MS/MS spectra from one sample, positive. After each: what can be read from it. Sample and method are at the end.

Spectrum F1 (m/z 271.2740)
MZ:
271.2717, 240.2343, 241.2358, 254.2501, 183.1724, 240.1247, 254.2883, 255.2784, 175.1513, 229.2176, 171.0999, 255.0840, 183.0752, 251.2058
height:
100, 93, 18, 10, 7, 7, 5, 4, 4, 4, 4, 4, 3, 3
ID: Candidate ion formulas, none certain: C16H35N2O+ 0.70. Top candidate: [M+H]+ of C16H34N2O. Eluted at 282 s.

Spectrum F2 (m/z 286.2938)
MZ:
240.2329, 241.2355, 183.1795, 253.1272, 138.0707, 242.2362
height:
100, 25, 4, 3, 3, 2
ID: Ion C17H37N2O+, likely [M+H]+ of C17H36N2O; structure open. What was isolated is the M+1 isotope of that ion. Eluted at 284 s.

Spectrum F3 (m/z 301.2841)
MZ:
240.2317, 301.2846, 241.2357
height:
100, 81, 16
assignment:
C15H30NO+ (loss of C2H7NO), C17H37N2O2+ precursor, -
ID: Likely lauramidopropyl dimethylamine oxide, CCCCCCCCCCCC(=O)NCCC[N+](C)(C)[O-] or a close isomer (C17H36N2O2, [M+H]+). Likely class: Fatty Acyls. Eluted at 285 s.
Possible structures for C17H36N2O2 [M+H]+ (probability): lauramidopropyl dimethylamine oxide, CCCCCCCCCCCC(=O)NCCC[N+](C)(C)[O-], p=0.76 | not listed, p=0.24

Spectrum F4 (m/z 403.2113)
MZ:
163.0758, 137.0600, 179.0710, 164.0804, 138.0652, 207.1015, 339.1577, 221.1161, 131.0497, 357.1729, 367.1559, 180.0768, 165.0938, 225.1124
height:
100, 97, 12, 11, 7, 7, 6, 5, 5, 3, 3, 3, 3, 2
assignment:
C10H11O2+, C8H9O2+, C10H11O3+, -, -, C12H15O3+, C21H23O4+ (loss of C2H8O2), C13H17O3+, C9H7O+, -, -, -, -, -
ID: Ion C23H31O6+, likely [M+H]+ of C23H30O6; structure open. Eluted at 288 s.
Possible structures for C23H30O6 [M+H]+ (probability): CCOC(CCc1ccc(O)c(OC)c1)CC(=O)CCc1ccc(O)c(OC)c1 (in silico), p=0.19 | not listed, p=0.81

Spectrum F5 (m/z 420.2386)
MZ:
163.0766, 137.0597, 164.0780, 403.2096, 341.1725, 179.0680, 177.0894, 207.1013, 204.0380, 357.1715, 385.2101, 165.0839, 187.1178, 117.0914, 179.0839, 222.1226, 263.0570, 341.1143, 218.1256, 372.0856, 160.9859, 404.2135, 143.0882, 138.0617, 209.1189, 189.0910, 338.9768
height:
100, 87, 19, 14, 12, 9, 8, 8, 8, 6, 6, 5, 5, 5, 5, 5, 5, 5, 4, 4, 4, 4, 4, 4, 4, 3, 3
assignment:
C10H11O2+, C8H9O2+, -, C23H31O6+ (loss of NH3), C21H25O4+ (loss of C2H9NO2), -, -, C12H15O3+, -, C21H25O5+ (loss of C2H9NO), -, -, -, C6H13O2+, -, -, C13H11O6+, -, -, -, -, -, -, -, -, -, -
ID: Ion formula probably C23H34NO6+. Eluted at 289 s.

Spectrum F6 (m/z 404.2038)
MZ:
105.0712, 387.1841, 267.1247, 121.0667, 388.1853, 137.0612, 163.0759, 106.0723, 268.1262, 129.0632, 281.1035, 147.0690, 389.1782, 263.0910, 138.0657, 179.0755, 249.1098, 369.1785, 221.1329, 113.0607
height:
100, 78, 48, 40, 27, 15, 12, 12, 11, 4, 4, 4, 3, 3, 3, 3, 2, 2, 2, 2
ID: Ion formula probably C22H30NO6+. A better scan would help confirm this. Eluted at 291 s.

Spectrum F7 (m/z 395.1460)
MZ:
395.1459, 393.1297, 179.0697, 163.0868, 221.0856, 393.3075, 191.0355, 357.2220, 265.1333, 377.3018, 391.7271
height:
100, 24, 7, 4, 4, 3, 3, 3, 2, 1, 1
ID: Ion formula probably C21H24NaO6+. Eluted at 293 s.

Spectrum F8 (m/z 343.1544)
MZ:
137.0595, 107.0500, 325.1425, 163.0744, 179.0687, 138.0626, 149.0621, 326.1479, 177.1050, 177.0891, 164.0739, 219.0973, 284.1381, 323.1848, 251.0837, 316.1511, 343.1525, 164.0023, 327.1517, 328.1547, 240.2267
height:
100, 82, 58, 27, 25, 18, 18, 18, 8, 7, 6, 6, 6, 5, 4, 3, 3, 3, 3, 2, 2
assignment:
C8H9O2+, C7H7O+, C20H21O4+ (loss of H2O), C10H11O2+, -, -, -, -, -, -, -, -, -, -, -, -, C20H23O5+ precursor, -, -, -, -
ID: Ion C20H23O5+, likely [M+H]+ of C20H22O5; structure open. A better scan would help confirm this. Eluted at 294 s.
Possible structures for C20H22O5 [M+H]+ (probability): Tetrahydrodemethoxydiferuloylmethane, COc1cc(CCC(=O)CC(=O)CCc2ccc(O)cc2)ccc1O, p=0.19 | COc1cc(CCC(=O)CC(=O)CCc2cccc(O)c2)ccc1O, p=0.03 | COc1ccc(CC2COC(=O)C2Cc2cccc(O)c2)cc1OC, p=0.03 | COc1cc(CCC(O)=CC(=O)CCc2ccc(O)cc2)ccc1O, p=0.03 | not listed, p=0.72

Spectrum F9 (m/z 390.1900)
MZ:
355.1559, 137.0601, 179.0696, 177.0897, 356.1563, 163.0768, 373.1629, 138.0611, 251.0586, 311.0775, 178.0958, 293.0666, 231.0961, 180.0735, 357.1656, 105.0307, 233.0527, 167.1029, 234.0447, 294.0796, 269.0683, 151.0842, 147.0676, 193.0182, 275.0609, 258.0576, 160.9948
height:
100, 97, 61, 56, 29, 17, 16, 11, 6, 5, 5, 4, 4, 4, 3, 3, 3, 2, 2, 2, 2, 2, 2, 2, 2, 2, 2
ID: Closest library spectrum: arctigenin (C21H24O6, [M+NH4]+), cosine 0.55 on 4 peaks; too weak to name it. Neutral losses: NH3 to 373.1629. Eluted at 295 s.

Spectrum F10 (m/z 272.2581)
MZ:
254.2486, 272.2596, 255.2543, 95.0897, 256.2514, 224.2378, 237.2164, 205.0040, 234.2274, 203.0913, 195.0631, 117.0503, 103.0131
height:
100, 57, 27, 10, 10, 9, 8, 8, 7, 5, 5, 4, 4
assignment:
C16H32NO+ (loss of H2O), C16H34NO2+ precursor, -, -, -, C15H30N+ (loss of CH4O2), -, -, -, -, -, -, -
ID: Ion C16H34NO2+, likely [M+H]+ of C16H33NO2; structure open. A better scan would help confirm this. Eluted at 298 s.

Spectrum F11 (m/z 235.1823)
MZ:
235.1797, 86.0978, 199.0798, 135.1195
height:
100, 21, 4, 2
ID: Ion formula probably C14H23N2O+. A better scan would help confirm this. Eluted at 300 s.

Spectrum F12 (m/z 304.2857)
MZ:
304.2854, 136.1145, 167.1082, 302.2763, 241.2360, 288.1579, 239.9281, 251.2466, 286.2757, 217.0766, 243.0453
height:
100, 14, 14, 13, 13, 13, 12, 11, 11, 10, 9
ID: Ion formula probably C17H38NO3+. A better scan would help confirm this. Eluted at 303 s.

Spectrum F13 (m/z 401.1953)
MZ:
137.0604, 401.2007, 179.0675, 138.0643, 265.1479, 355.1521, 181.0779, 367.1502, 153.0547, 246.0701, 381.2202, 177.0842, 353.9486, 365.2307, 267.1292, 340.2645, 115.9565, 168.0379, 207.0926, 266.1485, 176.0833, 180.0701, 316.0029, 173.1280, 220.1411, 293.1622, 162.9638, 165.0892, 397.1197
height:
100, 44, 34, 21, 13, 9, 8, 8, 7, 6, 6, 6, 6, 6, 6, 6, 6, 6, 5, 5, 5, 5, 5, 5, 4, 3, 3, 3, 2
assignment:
C8H9O2+, C23H29O6+ precursor, -, -, -, C21H23O5+ (loss of C2H6O), -, -, C8H9O3+, -, -, -, -, -, -, -, -, -, -, -, -, -, -, -, -, -, -, -, -
ID: Ion C23H29O6+, likely [M+H]+ of C23H28O6; structure open. Eluted at 304 s.
Possible structures for C23H28O6 [M+H]+ (probability): COc1cc(CCC(=O)C(C)(C)C(=O)CCc2ccc(O)c(OC)c2)ccc1O, p=0.15 | COc1cc(CCC(=O)C=CCCc2ccc(OCCO)c(OC)c2)ccc1O, p=0.06 | COc1cc(CCC=CC(=O)CCc2ccc(OCCO)c(OC)c2)ccc1O, p=0.03 | not listed, p=0.76

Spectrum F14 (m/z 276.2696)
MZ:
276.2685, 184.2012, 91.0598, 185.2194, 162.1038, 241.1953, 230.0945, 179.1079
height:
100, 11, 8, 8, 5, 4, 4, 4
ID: Ion formula probably C19H34N+. A better scan would help confirm this. Eluted at 305 s.

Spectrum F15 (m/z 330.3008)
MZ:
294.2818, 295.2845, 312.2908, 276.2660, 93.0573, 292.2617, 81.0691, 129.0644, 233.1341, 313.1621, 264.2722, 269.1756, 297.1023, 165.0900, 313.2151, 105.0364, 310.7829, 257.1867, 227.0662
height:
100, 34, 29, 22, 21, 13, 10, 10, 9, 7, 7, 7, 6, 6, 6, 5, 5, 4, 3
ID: Ion formula C19H40NO3+; adduct and structure open. A better scan would help confirm this. Eluted at 309 s.

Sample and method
Organism: Homo sapiens
Instrument: maXis
Preparation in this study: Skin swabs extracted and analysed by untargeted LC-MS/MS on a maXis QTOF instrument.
Material: skin swab
Clinical group: psoriasis
Study: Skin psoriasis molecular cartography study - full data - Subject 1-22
